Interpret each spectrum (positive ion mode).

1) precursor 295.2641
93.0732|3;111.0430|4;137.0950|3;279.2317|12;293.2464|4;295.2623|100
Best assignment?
Ion C19H35O2+, likely [M+H]+ of C19H34O2; structure open. It comes off at 8.0 min.

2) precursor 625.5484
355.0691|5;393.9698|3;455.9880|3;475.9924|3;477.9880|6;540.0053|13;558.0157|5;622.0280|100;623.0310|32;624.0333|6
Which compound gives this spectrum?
Ion formula C37H73N2O5+; adduct and structure open. Some main peaks are unassigned, so the spectrum may be mixed. It comes off at 9.5 min.

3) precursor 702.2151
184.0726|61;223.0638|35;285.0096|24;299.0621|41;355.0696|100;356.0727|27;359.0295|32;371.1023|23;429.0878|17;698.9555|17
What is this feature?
Likely siloxane background ion. Estimated probability 0.95. It comes off at 9.9 min.

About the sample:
Sample origin: Mus musculus
Acquired on: maXis
Preparation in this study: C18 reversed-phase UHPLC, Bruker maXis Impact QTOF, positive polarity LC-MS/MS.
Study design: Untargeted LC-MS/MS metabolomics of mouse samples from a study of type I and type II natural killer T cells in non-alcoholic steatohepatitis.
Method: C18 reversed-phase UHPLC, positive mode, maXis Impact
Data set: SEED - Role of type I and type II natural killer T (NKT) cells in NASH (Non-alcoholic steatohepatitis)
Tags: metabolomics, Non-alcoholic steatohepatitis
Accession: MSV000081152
